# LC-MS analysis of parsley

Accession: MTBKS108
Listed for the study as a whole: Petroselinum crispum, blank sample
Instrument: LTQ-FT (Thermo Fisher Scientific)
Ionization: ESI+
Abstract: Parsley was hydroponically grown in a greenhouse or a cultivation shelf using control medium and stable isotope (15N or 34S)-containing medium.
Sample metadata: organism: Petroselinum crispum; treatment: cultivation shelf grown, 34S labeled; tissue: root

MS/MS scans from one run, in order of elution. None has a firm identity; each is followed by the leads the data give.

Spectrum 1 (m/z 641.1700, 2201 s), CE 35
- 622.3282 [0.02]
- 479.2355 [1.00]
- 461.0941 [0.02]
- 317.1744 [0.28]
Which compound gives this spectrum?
Best ion formula, uncertain: C28H33O17+. A better scan would help confirm this. Much of the strong signal is not assigned to this ion.

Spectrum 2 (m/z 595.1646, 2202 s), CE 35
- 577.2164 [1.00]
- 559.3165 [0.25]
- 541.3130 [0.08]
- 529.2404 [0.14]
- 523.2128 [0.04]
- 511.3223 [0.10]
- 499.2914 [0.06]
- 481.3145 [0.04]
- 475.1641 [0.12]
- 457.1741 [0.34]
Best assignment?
Best ion formula, uncertain: C27H31O15+. A better scan would help confirm this. Much of the strong signal is not assigned to this ion.

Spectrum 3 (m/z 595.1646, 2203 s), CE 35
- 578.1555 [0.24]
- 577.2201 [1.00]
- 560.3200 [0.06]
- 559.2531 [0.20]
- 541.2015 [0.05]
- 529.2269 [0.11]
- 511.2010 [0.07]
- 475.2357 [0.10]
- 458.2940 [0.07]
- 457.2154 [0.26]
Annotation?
Best ion formula, uncertain: C27H31O15+. A better scan would help confirm this. Much of the strong signal is not assigned to this ion.

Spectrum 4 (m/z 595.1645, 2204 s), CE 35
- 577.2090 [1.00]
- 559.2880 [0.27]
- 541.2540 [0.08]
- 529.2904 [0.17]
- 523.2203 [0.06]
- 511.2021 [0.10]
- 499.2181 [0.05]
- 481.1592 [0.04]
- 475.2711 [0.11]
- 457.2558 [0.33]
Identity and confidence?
Best ion formula, uncertain: C27H31O15+. Much of the strong signal is not assigned to this ion.

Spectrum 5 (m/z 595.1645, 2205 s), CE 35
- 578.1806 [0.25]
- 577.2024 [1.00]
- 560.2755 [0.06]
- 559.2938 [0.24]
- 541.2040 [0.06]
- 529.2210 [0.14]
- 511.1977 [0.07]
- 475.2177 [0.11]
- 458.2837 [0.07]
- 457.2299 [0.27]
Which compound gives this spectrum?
Best ion formula, uncertain: C27H31O15+. A better scan would help confirm this. Much of the strong signal is not assigned to this ion.

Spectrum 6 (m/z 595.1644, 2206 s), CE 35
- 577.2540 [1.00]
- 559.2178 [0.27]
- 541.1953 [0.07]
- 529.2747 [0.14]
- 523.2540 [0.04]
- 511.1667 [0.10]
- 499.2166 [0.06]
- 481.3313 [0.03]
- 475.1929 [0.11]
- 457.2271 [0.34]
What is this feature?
Best ion formula, uncertain: C27H31O15+. A better scan would help confirm this. Much of the strong signal is not assigned to this ion.

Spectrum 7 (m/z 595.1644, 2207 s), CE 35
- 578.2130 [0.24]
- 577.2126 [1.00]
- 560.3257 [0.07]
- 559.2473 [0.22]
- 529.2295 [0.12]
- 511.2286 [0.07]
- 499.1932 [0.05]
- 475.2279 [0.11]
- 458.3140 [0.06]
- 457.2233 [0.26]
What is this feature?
Best ion formula, uncertain: C27H31O15+. A better scan would help confirm this. Much of the strong signal is not assigned to this ion.

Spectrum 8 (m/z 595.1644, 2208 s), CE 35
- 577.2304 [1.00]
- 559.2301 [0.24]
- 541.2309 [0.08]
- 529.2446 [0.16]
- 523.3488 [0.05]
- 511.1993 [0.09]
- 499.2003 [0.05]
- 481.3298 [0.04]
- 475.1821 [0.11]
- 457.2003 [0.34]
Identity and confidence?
Best ion formula, uncertain: C27H31O15+. A better scan would help confirm this. Much of the strong signal is not assigned to this ion.

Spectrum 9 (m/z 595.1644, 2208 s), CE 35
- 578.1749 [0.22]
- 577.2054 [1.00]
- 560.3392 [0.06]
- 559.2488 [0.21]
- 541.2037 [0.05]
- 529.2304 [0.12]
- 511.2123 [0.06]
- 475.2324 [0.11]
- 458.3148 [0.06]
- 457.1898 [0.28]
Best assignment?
Best ion formula, uncertain: C27H31O15+. A better scan would help confirm this. Much of the strong signal is not assigned to this ion.

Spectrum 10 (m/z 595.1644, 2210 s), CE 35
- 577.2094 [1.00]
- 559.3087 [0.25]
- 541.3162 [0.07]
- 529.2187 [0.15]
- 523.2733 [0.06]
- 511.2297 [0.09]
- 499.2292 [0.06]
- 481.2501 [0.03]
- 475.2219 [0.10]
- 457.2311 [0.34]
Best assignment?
Best ion formula, uncertain: C27H31O15+. A better scan would help confirm this. Much of the strong signal is not assigned to this ion.

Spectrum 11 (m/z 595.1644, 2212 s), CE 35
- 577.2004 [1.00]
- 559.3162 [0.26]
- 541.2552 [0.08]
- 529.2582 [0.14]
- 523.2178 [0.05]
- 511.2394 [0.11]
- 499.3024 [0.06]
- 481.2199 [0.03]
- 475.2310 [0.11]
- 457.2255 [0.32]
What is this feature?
Best ion formula, uncertain: C27H31O15+. A better scan would help confirm this. Much of the strong signal is not assigned to this ion.

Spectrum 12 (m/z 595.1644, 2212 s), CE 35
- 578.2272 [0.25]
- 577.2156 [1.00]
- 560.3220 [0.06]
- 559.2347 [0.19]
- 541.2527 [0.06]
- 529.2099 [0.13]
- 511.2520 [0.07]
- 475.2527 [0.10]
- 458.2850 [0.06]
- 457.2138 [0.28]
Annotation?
Best ion formula, uncertain: C27H31O15+. A better scan would help confirm this. Much of the strong signal is not assigned to this ion.

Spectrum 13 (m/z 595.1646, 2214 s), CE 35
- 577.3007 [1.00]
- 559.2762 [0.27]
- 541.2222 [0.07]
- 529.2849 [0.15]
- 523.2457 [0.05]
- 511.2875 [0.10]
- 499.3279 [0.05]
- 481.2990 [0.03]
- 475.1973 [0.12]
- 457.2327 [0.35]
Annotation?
Best ion formula, uncertain: C27H31O15+. A better scan would help confirm this. Much of the strong signal is not assigned to this ion.

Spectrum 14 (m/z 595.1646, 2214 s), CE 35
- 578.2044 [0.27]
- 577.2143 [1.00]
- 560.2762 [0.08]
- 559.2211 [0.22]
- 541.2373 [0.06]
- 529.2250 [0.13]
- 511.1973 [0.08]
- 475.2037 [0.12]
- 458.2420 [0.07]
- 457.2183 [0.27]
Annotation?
Best ion formula, uncertain: C27H31O15+. A better scan would help confirm this. Much of the strong signal is not assigned to this ion.

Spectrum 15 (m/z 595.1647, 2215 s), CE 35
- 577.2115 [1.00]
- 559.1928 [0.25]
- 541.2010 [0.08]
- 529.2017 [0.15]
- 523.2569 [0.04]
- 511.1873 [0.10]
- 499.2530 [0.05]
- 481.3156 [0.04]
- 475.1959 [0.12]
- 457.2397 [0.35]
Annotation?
Best ion formula, uncertain: C27H31O15+. A better scan would help confirm this. Much of the strong signal is not assigned to this ion.

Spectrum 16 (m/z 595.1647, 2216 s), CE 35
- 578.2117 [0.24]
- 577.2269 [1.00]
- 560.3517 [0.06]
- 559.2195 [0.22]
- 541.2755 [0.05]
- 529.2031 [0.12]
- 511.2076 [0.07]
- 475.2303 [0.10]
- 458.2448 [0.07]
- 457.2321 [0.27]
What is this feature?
Best ion formula, uncertain: C27H31O15+. A better scan would help confirm this. Much of the strong signal is not assigned to this ion.

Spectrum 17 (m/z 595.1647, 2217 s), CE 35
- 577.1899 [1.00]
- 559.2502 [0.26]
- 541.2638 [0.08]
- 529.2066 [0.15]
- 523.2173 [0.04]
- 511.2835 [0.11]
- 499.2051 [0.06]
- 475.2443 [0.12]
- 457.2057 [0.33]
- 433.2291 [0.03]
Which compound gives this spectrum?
Best ion formula, uncertain: C27H31O15+. A better scan would help confirm this. Much of the strong signal is not assigned to this ion.

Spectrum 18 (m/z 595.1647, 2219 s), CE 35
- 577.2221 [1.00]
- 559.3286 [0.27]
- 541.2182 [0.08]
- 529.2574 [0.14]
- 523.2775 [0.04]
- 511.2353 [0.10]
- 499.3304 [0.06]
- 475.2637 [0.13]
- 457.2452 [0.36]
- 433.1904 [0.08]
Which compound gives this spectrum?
Best ion formula, uncertain: C27H31O15+. Much of the strong signal is not assigned to this ion.

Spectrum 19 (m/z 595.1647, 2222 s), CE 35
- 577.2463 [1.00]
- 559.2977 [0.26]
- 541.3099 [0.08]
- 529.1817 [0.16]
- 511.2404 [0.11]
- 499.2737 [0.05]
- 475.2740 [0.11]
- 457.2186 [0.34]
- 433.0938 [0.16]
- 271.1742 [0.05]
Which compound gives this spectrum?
Best ion formula, uncertain: C27H31O15+. A better scan would help confirm this. Much of the strong signal is not assigned to this ion.

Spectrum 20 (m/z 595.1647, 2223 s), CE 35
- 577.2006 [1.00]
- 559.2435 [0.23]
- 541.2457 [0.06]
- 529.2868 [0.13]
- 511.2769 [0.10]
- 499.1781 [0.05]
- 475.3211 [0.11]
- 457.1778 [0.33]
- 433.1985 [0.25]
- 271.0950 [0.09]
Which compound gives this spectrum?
Best ion formula, uncertain: C27H31O15+. A better scan would help confirm this. Much of the strong signal is not assigned to this ion.

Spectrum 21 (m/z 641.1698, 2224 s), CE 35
- 479.1183 [1.00] <C22H23O12+>
- 461.2373 [0.04]
- 317.2140 [0.26]
What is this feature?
Best ion formula, uncertain: C28H33O17+. A better scan would help confirm this. Estimated probability 0.80.
Chance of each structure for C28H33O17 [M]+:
- Petunidin 3,5-O-diglucoside, COc1cc(-c2[o+]c3cc(O)cc(OC4OC(CO)C(O)C(O)C4O)c3cc2OC2OC(CO)C(O)C(O)C2O)cc(O)c1O 11%
- other 89%

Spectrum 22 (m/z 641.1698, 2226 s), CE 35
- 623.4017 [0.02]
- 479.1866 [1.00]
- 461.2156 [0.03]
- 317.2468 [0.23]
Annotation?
Best ion formula, uncertain: C28H33O17+. A better scan would help confirm this.

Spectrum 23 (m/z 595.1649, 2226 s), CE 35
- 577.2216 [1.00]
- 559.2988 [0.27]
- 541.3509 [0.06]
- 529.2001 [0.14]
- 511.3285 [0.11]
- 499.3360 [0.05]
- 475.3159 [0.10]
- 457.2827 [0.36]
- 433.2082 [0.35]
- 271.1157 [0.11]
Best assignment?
Best ion formula, uncertain: C27H31O15+. A better scan would help confirm this. Much of the strong signal is not assigned to this ion.

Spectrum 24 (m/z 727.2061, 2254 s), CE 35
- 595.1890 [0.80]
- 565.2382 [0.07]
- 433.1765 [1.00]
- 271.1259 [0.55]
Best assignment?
Tentative formulas, best first: C24H43N2O21S+ (score 0.20, explains 100%). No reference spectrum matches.

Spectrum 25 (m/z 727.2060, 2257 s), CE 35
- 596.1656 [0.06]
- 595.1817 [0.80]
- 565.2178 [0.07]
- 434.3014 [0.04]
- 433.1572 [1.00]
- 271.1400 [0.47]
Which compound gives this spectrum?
Tentative formulas, best first: C24H43N2O21S+ (score 0.54, explains 94%); C26H40N4O18P+ (score 0.20, explains 96%). Under C24H43N2O21S+: assigned ions: 565.2178 C21H41O15S+, 271.1400 C10H23O8+. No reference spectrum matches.

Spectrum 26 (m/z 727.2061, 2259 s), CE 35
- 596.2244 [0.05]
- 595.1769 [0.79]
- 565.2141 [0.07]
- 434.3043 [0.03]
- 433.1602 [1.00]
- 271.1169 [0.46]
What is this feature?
Tentative formulas, best first: C24H43N2O21S+ (score 0.13, explains 94%). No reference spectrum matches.

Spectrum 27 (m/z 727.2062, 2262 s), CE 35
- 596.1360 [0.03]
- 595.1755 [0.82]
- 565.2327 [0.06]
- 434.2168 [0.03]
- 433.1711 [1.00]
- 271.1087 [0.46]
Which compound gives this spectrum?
Tentative formulas, best first: C24H43N2O21S+ (score 0.51, explains 100%); C26H40N4O18P+ (score 0.16, explains 100%). If right, neutral C24H42N2O21S, [M+H]+. Under C24H43N2O21S+: main product ions: 565.2327 C21H41O17+, 433.1711 C19H29O11+. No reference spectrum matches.

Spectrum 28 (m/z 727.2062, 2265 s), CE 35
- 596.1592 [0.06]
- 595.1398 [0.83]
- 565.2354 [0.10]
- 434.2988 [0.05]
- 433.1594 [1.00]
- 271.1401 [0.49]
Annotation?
Tentative formulas, best first: C24H43N2O21S+ (score 0.48, explains 100%). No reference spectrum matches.

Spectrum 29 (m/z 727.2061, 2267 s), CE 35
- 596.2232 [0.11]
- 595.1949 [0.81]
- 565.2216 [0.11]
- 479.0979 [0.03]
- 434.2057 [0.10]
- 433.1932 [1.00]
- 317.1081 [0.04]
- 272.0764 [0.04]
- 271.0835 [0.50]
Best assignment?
Tentative formulas, best first: C24H43N2O21S+ (score 0.43, explains 97%); C26H40N4O18P+ (score 0.14, explains 97%). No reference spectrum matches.

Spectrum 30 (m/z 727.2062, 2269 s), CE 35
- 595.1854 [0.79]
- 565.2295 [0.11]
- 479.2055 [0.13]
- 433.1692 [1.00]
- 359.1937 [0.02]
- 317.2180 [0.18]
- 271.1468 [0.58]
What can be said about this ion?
Tentative formulas, best first: C24H43N2O21S+ (score 0.67, explains 95%); C26H40N4O18P+ (score 0.12, explains 95%). If right, neutral C24H42N2O21S, [M+H]+. Under C24H43N2O21S+: assigned ions: 595.1854 C19H35N2O19+, 565.2295 C20H41N2O14S+, 479.2055 C20H35N2O9S+, 271.1468 C13H23N2O2S+. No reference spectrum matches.
